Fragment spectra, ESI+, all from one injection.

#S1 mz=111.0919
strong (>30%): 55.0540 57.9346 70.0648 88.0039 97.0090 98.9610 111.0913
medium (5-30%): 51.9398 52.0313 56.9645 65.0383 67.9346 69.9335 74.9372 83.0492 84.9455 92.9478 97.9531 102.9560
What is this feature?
Tentative composition C6H11N2+. A better scan would help confirm this. Much of the strong signal is not assigned to this ion. Elutes at 0.5 min.

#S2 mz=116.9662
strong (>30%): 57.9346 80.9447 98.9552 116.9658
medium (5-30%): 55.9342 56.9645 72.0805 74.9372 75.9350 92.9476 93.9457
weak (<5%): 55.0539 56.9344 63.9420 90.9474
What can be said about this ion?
Likely inorganic or metal-containing ion. Elutes at 0.5 min.

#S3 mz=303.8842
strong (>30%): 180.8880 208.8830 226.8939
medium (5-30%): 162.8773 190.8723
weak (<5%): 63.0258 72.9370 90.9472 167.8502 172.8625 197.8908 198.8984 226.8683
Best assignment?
Likely inorganic or metal-containing ion. Elutes at 0.5 min.

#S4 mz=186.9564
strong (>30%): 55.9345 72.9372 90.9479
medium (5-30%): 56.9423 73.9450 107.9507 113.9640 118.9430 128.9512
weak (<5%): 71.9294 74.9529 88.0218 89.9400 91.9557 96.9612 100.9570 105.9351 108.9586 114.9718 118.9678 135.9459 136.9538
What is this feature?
Likely inorganic or metal-containing ion. Elutes at 0.6 min.

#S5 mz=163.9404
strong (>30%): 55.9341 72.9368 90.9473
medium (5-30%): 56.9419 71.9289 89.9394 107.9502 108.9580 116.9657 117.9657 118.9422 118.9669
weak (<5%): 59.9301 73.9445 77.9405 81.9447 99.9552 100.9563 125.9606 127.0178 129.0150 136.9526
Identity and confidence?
Likely inorganic or metal-containing ion. Elutes at 0.6 min.

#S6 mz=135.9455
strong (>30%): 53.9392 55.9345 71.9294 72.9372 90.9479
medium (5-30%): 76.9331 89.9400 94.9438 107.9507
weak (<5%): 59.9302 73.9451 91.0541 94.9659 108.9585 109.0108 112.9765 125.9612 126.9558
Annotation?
Likely inorganic or metal-containing ion. Elutes at 0.6 min.

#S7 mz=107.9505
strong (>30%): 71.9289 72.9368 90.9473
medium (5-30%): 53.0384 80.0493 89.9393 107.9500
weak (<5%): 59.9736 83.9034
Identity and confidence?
Likely inorganic or metal-containing ion. Elutes at 0.6 min.

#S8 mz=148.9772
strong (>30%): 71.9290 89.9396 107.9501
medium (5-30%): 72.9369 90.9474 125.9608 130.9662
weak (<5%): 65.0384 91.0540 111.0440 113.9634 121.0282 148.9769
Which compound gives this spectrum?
Likely inorganic or metal-containing ion. Elutes at 0.6 min.

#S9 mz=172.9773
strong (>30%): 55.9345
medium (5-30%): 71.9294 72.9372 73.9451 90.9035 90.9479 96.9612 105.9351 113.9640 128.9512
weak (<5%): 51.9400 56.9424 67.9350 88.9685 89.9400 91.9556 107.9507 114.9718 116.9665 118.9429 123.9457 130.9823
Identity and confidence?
Likely inorganic or metal-containing ion. Elutes at 0.6 min.

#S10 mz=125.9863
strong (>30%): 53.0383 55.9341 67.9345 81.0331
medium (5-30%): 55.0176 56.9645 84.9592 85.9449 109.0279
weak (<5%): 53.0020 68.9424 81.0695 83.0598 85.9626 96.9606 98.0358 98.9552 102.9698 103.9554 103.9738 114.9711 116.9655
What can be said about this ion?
Likely inorganic or metal-containing ion. A better scan would help confirm this. Elutes at 0.6 min.

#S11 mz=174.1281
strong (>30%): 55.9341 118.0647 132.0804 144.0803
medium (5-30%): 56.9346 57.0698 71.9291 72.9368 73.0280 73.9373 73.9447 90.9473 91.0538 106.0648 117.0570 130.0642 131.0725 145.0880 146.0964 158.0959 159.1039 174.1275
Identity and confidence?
Likely formula C12H15N ([M+H]+, ion C12H16N+). Elutes at 0.6 min.
Chance of each structure for C12H15N [M+H]+: 2,2,4-Trimethyl-1,2-dihydroquinoline, CC1=CC(C)(C)Nc2ccccc21, p=46% | 2,2,3-trimethyl-1H-quinoline, CC1=Cc2ccccc2NC1(C)C, p=6% | none of these, p=48%
Fragment ions: m/z 57.0698 C4H9+ loss of C8H7N | m/z 91.0538 C7H7+ loss of C5H9N | m/z 106.0648 C7H8N+ loss of C5H8 | m/z 117.0570 C8H7N+• | m/z 118.0647 C8H8N+ loss of C4H8 | m/z 130.0642 C9H8N+ loss of C3H8 | m/z 131.0725 C9H9N+• | m/z 132.0804 C9H10N+ loss of C3H6 | m/z 144.0803 C10H10N+ loss of C2H6 | m/z 145.0880 C10H11N+• | m/z 146.0964 C10H12N+ loss of C2H4 | m/z 158.0959 C11H12N+ loss of CH4 | m/z 159.1039 C11H13N+• | m/z 174.1275 C12H16N+ precursor

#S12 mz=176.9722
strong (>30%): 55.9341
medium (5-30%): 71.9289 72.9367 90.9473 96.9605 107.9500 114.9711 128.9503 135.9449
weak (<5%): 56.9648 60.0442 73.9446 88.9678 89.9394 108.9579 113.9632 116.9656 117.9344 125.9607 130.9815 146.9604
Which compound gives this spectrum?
Likely inorganic or metal-containing ion. Elutes at 0.6 min.

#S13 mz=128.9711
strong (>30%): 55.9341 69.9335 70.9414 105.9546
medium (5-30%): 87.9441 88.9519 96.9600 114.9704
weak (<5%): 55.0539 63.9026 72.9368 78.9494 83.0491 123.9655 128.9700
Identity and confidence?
Likely inorganic or metal-containing ion. Elutes at 0.6 min.

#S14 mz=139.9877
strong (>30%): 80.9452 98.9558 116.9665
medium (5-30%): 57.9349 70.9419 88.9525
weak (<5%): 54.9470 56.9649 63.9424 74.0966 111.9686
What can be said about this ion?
Likely inorganic or metal-containing ion. Elutes at 0.6 min.

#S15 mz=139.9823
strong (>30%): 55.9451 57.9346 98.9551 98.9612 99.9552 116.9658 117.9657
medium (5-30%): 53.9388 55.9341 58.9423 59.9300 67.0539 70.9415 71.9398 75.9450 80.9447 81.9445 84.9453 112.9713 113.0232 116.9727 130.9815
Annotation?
Likely inorganic or metal-containing ion. Elutes at 0.6 min.

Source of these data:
Source: Piper fimbriulatum
Study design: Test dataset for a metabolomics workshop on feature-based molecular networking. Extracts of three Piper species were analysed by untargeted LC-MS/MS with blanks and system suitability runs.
Method: Orbitrap ID-X, LC-MS/MS
Title: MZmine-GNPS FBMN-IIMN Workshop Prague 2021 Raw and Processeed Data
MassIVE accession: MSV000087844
